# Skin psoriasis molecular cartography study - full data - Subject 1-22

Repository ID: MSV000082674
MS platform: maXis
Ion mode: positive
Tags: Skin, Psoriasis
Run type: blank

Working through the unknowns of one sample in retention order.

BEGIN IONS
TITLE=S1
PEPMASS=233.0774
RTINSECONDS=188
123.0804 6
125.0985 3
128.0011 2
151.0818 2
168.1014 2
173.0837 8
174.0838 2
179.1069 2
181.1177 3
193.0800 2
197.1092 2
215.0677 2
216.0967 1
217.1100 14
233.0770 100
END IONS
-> Best ion formula, uncertain: C11H14NaO4+. This scan alone may not settle the call.

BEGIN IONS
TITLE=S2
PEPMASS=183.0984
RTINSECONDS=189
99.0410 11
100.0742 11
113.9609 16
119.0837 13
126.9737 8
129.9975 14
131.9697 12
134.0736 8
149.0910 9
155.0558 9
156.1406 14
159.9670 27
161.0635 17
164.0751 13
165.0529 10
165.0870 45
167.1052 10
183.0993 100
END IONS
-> Neutral losses: H2O to 165.0870. Fragments with one fitting formula: 149.0910 C5H13N2O3+. Formula: undetermined. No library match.

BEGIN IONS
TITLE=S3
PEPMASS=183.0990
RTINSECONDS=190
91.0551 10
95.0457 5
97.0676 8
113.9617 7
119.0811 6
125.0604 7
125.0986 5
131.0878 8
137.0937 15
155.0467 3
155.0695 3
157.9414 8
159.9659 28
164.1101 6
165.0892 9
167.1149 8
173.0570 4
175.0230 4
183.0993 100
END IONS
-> Best ion formula, uncertain: C6H11N6O+. This spectrum alone may not be enough to confirm it.

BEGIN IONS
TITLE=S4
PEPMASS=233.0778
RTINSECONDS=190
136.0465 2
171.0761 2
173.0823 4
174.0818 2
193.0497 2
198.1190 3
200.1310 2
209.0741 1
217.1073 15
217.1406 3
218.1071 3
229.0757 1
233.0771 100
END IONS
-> Best ion formula, uncertain: C11H14NaO4+. This scan alone may not settle the call.

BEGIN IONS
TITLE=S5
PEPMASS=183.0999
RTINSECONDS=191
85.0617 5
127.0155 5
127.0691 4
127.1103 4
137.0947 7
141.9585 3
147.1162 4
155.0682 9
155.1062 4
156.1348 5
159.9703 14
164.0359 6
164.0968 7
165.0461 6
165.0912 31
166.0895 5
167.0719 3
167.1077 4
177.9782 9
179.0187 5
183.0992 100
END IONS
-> Neutral losses: CO to 155.1062, C2H4 to 155.0682, CH2O2 to 137.0947. Formula: undetermined. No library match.

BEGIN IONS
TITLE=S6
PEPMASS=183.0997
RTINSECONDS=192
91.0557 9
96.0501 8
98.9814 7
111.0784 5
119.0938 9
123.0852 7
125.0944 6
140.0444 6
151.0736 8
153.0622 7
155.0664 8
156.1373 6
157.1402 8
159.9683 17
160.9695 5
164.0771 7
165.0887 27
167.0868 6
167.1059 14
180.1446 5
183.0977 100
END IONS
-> Neutral losses: H2O to 165.0887, CH4O to 151.0736. Fragments with one fitting formula: 140.0444 C5H6N3O2+. Formula: undetermined. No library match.

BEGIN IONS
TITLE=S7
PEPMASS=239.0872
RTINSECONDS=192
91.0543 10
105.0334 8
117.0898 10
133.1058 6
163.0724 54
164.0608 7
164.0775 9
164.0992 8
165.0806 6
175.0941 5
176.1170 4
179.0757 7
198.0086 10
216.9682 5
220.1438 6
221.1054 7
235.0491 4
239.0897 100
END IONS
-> Formula candidates: C7H15N2O7+, score 0.10. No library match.

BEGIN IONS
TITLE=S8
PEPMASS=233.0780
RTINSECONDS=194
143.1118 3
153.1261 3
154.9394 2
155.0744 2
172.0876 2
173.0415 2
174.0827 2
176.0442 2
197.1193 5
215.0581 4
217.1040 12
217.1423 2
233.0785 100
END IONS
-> Best ion formula, uncertain: C11H14NaO4+. This scan alone may not settle the call.

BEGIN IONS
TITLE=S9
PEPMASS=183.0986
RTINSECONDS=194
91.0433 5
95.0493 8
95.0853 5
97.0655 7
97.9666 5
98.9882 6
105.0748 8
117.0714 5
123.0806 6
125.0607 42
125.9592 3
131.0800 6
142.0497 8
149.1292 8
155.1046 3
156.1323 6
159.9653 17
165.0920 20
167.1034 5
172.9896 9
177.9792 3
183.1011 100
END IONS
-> Formula: undetermined. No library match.

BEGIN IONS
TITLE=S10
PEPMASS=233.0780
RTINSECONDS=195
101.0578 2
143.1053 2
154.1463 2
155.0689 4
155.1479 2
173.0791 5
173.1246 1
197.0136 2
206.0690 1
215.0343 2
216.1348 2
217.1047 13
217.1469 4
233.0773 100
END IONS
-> Best ion formula, uncertain: C11H14NaO4+. This scan alone may not settle the call.

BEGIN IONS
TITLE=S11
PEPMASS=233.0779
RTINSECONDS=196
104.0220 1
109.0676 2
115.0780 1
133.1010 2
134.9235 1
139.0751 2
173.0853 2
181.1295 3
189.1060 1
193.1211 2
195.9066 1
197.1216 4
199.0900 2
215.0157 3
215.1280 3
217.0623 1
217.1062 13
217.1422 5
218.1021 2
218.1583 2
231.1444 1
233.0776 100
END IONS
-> Best ion formula, uncertain: C11H14NaO4+. This scan alone may not settle the call.

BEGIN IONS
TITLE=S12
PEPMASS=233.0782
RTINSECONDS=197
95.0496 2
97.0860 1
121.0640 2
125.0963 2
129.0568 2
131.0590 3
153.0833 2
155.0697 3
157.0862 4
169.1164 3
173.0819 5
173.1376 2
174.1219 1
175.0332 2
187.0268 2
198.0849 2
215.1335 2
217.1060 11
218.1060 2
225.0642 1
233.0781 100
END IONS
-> Best ion formula, uncertain: C11H14NaO4+. This scan alone may not settle the call.

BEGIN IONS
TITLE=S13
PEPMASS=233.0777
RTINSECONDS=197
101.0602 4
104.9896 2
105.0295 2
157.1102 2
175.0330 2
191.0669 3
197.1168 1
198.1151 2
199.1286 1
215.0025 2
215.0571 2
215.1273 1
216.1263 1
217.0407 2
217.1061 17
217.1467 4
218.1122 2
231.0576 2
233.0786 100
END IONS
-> Best ion formula, uncertain: C11H14NaO4+. This scan alone may not settle the call.

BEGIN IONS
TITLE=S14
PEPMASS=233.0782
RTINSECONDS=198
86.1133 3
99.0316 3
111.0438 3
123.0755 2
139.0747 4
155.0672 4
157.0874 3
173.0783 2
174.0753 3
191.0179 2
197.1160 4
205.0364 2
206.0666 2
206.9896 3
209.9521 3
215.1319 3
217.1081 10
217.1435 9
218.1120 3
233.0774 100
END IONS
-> Best ion formula, uncertain: C11H14NaO4+. This scan alone may not settle the call.

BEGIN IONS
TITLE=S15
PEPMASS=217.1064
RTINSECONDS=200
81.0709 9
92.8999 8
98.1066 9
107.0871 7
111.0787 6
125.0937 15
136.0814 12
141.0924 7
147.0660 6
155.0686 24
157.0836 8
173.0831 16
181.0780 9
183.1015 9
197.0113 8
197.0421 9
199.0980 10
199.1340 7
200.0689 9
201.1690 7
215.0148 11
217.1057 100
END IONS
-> Best ion formula, uncertain: C10H17O5+. This ion alone may not settle the call.
